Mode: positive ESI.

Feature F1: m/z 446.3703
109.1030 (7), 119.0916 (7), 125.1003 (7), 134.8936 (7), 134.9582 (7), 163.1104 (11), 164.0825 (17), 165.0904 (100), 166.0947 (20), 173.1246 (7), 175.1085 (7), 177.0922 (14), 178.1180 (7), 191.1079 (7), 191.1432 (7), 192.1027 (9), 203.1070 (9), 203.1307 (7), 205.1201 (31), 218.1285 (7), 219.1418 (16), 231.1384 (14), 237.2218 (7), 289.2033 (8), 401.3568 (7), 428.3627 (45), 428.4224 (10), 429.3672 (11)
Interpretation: Formula candidates: C27H48N3O2+, score 0.20. Observed at 13.1 min.

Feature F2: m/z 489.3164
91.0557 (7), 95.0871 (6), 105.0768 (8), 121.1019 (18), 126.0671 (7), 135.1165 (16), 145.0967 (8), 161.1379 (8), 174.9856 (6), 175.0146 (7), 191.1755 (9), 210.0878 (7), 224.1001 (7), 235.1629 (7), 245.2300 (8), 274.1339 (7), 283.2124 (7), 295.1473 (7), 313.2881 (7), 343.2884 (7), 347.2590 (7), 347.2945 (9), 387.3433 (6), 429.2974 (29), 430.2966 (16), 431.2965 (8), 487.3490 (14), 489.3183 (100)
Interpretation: Neutral losses: C2H4O2 to 429.2974. Low-mass fragments fit 121.1019 C9H13+. Observed at 13.2 min.

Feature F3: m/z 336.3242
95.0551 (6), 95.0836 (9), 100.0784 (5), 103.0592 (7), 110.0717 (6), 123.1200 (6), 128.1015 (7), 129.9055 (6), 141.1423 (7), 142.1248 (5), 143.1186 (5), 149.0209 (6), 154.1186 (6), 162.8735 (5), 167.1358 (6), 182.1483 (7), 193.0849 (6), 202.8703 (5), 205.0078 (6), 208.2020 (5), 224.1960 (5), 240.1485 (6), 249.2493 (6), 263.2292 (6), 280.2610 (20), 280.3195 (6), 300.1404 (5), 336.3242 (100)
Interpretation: Ion formula probably C22H42NO+. This scan alone may not settle the call. Observed at 13.2 min.

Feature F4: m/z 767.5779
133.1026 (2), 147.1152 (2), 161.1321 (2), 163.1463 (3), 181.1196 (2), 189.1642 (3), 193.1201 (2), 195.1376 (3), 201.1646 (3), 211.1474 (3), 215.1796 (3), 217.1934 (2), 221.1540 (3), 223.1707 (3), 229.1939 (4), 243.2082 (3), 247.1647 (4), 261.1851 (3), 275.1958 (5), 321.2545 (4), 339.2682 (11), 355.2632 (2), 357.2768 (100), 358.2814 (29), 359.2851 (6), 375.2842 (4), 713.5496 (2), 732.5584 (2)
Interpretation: Tentatively CC(CCC(=O)OC1CCC2(C)C(CCC3C2CC(O)C2(C)C(C(C)CCC(=O)O)CCC32)C1)C1CCC2C3CCC4CC(O)CCC4(C)C3CC(O)C12C or a related isomer (C48H78O7, [M+H]+). Class: Steroids and steroid derivatives. Observed at 13.3 min.
Structure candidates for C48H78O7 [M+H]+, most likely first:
- CC(CCC(=O)OC1CCC2(C)C(C1)CC(O)C1C2CCC2(C)C(C(C)CCC(=O)O)CCC12)C1CCC2C3C(O)CC4CC(O)CCC4(C)C3CCC12C (12%)
- CC(CCC(=O)OC1CCC2(C)C(CCC3C2CC(O)C2(C)C(C(C)CCC(=O)O)CCC32)C1)C1CCC2C3CCC4CC(O)CCC4(C)C3CC(O)C12C (8%)
- CC(CCC(=O)O)C1CCC2C3C(O)CC4CC(OC(=O)CCC(C)C5CCC6C7CCC8CC(O)CCC8(C)C7CC(O)C56C)CCC4(C)C3CCC12C (3%)
- CC(CCC(=O)OC1CCC2(C)C(C1)CC(O)C1C2CCC2(C)C(C(C)CCC(=O)O)CCC12)C1CCC2C3CC(O)C4CC(O)CCC4(C)C3CCC12C (3%)
- CC(CCC(=O)OC1CC2CC(O)CCC2(C)C2CCC3(C)C(C(C)CCC(=O)O)CCC3C12)C1CCC2C3C(O)CC4CC(O)CCC4(C)C3CCC12C (3%)
- something else (71%)
Fragment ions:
- 357.2768 = C24H37O2+
- 339.2682 = C24H35O+

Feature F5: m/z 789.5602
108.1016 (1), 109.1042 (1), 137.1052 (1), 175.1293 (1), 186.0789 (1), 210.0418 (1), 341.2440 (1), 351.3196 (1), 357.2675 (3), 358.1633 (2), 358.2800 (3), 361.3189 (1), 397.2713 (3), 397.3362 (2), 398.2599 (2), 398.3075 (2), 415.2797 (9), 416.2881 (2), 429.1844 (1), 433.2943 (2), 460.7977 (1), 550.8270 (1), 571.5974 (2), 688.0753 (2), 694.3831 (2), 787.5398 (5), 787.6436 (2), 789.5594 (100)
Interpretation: Ion formula probably C48H78NaO7+. This scan alone may not settle the call. Observed at 13.3 min.

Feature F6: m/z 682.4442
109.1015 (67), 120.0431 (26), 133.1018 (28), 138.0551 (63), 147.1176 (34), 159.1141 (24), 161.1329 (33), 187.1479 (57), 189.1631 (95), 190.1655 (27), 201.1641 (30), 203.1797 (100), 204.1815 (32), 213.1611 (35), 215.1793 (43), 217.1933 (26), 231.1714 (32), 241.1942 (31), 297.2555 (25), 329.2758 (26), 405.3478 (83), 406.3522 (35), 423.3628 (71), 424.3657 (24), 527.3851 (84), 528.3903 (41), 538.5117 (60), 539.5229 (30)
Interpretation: Tentatively 7-Epizucchini factor A, CC1(COC(=O)c2ccccc2)CCC2(C)CCC3(C)C4=C(CCC3(C)C2C1)C1(C)CCC(OC(=O)c2ccc(N)cc2)C(C)(C)C1CC4O or a related isomer (C44H59NO5, [M+H]+). Observed at 13.3 min.
Structure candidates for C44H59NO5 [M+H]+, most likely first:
- 7-Epizucchini factor A, CC1(COC(=O)c2ccccc2)CCC2(C)CCC3(C)C4=C(CCC3(C)C2C1)C1(C)CCC(OC(=O)c2ccc(N)cc2)C(C)(C)C1CC4O (42%)
- something else (58%)
Fragment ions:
- 527.3851 = C37H51O2+
- 423.3628 = C30H47O+
- 405.3478 = C30H45+
- 297.2555 = C22H33+
- 241.1942 = C18H25+
- 231.1714 = C16H23O+
- 217.1933 = C16H25+
- 215.1793 = C16H23+
- 213.1611 = C16H21+
- 203.1797 = C15H23+
- 201.1641 = C15H21+
- 189.1631 = C14H21+
- 187.1479 = C14H19+
- 161.1329 = C12H17+
- 147.1176 = C11H15+
- 138.0551 = C7H8NO2+
- 133.1018 = C10H13+
- 120.0431 = C7H6NO+
- 109.1015 = C8H13+

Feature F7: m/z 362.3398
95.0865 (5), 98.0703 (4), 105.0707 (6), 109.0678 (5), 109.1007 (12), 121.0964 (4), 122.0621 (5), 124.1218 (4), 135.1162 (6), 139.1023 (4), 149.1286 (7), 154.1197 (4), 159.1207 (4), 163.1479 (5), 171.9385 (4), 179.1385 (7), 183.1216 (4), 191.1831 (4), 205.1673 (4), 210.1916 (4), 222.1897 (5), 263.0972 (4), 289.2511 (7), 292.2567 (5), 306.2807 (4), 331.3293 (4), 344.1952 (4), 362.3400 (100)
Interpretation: Ion formula probably C24H44NO+. This scan alone may not settle the call. Observed at 13.3 min.

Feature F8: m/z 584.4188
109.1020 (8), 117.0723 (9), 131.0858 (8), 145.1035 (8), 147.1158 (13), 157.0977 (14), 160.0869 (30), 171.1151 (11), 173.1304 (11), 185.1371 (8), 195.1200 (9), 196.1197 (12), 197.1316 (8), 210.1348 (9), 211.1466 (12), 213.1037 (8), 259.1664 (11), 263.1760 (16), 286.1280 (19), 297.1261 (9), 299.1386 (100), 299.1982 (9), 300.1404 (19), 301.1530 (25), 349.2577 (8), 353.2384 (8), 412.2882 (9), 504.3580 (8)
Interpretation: Low-mass fragments fit 109.1020 C8H13+. Observed at 13.4 min.

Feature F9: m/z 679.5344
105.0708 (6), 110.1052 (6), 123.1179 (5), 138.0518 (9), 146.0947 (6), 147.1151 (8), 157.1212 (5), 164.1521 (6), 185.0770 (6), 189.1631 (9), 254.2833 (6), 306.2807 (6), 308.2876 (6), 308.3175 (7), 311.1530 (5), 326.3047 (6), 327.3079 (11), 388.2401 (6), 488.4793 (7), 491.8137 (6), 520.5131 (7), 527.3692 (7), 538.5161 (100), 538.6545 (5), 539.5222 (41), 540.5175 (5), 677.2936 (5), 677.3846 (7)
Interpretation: A weak lead: PE-Cer 34:0;O3, C36H75N2O7P, [M+H]+. This scan alone may not settle the call. Observed at 13.4 min.
Fragment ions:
- 538.5161 = C34H68NO3+
- 488.4793 = C33H62NO+
- 388.2401 = C16H39NO7P+
- 326.3047 = C20H40NO2+
- 306.2807 = C20H36NO+
- 254.2833 = C17H36N+
- 189.1631 = C14H21+
- 157.1212 = C9H17O2+
- 147.1151 = C11H15+
- 146.0947 = C10H12N+
- 123.1179 = C9H15+
- 105.0708 = C8H9+

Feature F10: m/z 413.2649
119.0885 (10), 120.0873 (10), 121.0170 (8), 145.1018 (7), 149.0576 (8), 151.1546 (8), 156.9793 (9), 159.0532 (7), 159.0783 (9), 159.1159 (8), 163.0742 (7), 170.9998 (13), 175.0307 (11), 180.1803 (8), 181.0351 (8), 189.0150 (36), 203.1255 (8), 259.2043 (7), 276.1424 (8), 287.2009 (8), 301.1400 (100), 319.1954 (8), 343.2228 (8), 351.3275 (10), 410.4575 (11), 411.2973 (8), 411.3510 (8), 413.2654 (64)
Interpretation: Tentatively Diisooctyl phthalate, CC(C)CCCCCOC(=O)c1ccccc1C(=O)OCCCCCC(C)C or a related isomer (C24H38O4, [M+Na]+). Observed at 13.4 min.
Structure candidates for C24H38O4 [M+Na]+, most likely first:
- Dioctyl Phthalate, CCCCCCCCOC(=O)c1ccccc1C(=O)OCCCCCCCC (30%)
- Diisooctyl phthalate, CC(C)CCCCCOC(=O)c1ccccc1C(=O)OCCCCCC(C)C (22%)
- CCCCCCC(C)OC(=O)c1ccccc1C(=O)OC(C)CCCCCC (4%)
- something else (44%)
Fragment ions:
- 413.2654 = C24H38NaO4+ precursor
- 301.1400 = C16H22NaO4+
- 287.2009 = C19H27O2+
- 203.1255 = C10H19O4+
- 189.0150 = C8H6NaO4+
- 163.0742 = C10H11O2+
- 159.1159 = C12H15+
- 145.1018 = C11H13+

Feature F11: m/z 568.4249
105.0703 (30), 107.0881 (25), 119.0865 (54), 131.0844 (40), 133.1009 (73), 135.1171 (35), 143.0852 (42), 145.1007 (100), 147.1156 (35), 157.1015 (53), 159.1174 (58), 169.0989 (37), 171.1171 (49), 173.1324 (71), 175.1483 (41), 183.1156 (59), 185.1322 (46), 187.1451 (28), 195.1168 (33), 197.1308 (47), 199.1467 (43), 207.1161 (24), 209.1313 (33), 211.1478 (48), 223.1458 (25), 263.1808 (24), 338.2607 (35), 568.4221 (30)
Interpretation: Formula candidates: C32H58NO7+, score 0.13. Low-mass fragments fit 135.1171 C10H15+. Observed at 13.5 min.

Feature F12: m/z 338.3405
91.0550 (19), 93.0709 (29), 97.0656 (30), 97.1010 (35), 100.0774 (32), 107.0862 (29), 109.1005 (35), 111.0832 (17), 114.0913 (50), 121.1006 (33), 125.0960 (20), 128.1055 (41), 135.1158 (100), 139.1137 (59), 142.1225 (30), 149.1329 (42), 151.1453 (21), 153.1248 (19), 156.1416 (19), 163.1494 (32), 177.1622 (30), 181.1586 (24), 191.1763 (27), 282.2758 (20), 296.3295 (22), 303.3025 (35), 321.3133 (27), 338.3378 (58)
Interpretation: Likely formula C22H43NO ([M+H]+, ion C22H44NO+). Class: Fatty Acyls. Observed at 13.5 min.
Fragment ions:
- 338.3378 = C22H44NO+ precursor
- 321.3133 = C22H41O+
- 303.3025 = C22H39+
- 296.3295 = C20H42N+
- 282.2758 = C18H36NO+
- 181.1586 = C12H21O+
- 177.1622 = C13H21+
- 163.1494 = C12H19+
- 149.1329 = C11H17+
- 142.1225 = C8H16NO+
- 135.1158 = C10H15+
- 128.1055 = C7H14NO+
- 125.0960 = C8H13O+
- 121.1006 = C9H13+
- 114.0913 = C6H12NO+
- 109.1005 = C8H13+
- 107.0862 = C8H11+
- 97.1010 = C7H13+
- 97.0656 = C6H9O+
- 93.0709 = C7H9+
- 91.0550 = C7H7+

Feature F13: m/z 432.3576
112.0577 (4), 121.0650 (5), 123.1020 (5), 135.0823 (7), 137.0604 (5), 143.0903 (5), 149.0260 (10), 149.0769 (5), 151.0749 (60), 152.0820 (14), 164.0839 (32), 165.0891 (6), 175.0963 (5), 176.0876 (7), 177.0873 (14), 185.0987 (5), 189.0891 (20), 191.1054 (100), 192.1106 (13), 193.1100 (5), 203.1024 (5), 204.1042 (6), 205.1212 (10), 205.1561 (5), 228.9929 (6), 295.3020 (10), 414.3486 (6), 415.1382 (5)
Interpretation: Formula candidates: C26H46N3O2+, score 0.66. If right, neutral C26H45N3O2, [M+H]+. Under C26H46N3O2+: fragments: 414.3486 C26H44N3O+, 205.1212 C13H17O2+, 191.1054 C12H15O2+, 189.0891 C12H13O2+, 152.0820 C7H10N3O+, 151.0749 C9H11O2+, 137.0604 C8H9O2+, 121.0650 C8H9O+. Observed at 13.5 min.

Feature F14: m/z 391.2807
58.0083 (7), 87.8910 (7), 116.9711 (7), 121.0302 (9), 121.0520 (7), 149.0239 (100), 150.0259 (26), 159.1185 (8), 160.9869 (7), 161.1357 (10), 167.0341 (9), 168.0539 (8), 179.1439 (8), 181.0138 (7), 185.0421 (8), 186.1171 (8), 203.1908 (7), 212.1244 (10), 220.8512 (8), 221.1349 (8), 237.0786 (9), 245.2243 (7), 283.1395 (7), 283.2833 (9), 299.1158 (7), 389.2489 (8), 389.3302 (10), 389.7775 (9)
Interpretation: Tentatively Dioctyl Phthalate, CCCCCCCCOC(=O)c1ccccc1C(=O)OCCCCCCCC or a related isomer (C24H38O4, [M+H]+). Class: Benzene and substituted derivatives. Observed at 13.6 min.
Fragment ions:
- 245.2243 = C18H29+
- 179.1439 = C12H19O+
- 167.0341 = C8H7O4+
- 149.0239 = C8H5O3+

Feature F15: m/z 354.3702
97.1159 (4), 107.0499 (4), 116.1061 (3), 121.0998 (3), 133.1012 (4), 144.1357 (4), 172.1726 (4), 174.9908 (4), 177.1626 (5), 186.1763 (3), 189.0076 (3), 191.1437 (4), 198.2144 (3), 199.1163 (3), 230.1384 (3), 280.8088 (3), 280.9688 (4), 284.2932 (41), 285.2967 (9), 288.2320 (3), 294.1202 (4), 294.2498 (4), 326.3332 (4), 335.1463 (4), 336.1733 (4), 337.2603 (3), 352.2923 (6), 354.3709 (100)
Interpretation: Ion formula probably C23H48NO+. Observed at 13.8 min.
Structure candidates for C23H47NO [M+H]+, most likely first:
- amylamine-C18:0, CCCCCCCCCCCCCCCCCC(=O)NCCCCC (8%)
- N-(3-methylbutyl)octadecanamide, CCCCCCCCCCCCCCCCCC(=O)NCCC(C)C (4%)
- something else (88%)
Fragment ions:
- 354.3709 = C23H48NO+ precursor
- 284.2932 = C18H38NO+
- 177.1626 = C13H21+
- 121.0998 = C9H13+
- 116.1061 = C6H14NO+

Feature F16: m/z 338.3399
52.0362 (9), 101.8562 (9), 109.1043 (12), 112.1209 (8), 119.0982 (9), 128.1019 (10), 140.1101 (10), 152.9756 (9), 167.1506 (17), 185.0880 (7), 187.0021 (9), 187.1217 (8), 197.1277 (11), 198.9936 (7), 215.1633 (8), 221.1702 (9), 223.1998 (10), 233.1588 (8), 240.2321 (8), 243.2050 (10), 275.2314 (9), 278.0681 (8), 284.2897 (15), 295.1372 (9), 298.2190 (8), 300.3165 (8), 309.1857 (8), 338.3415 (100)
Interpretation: Ion formula probably C22H44NO+. This scan alone may not settle the call. Observed at 14.0 min.

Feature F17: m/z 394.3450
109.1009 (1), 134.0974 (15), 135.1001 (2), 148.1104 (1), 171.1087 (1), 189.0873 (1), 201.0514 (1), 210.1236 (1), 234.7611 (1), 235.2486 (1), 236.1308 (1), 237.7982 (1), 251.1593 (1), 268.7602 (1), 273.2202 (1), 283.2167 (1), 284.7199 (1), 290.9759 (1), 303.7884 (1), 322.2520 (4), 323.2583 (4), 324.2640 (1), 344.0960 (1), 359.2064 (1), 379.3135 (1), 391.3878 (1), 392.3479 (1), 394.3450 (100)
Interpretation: Tentatively DODPA, CC(C)(C)CC(C)(C)c1ccc(Nc2ccc(C(C)(C)CC(C)(C)C)cc2)cc1 (C28H43N, [M+H]+). This scan alone may not settle the call. Observed at 14.1 min.
Structure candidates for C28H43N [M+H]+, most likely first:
- DODPA, CC(C)(C)CC(C)(C)c1ccc(Nc2ccc(C(C)(C)CC(C)(C)C)cc2)cc1 (59%)
- CCC(C)CC(C)(C)c1ccc(Nc2ccc(C(C)(C)CC(C)(C)C)cc2)cc1 (4%)
- something else (37%)
Fragment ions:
- 394.3450 = C28H44N+ precursor
- 322.2520 = C23H32N+
- 134.0974 = C9H12N+

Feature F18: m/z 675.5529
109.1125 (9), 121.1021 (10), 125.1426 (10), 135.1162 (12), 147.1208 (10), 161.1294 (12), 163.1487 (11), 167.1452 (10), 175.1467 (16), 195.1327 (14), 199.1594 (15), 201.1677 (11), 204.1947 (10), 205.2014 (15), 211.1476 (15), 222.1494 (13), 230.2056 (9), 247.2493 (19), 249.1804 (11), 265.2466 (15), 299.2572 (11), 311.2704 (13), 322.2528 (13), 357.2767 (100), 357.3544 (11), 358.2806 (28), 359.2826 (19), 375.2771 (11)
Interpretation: Ion formula probably C42H75O6+. This scan alone may not settle the call. Observed at 14.2 min.

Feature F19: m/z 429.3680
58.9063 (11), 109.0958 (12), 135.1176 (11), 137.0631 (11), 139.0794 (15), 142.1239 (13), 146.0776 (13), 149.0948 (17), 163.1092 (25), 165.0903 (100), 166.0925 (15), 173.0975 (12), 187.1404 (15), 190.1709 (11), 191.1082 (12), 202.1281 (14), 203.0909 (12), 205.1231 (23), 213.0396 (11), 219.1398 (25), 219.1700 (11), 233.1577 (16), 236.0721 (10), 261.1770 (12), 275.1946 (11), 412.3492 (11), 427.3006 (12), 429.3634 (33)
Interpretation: Ion formula C29H49O2+; adduct and structure open. This scan alone may not settle the call. Observed at 14.3 min.

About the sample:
Sample origin: Homo sapiens
MS platform: maXis
Study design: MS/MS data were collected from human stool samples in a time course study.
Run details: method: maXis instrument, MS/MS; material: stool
Data set: Human Stool Study from Human Stool
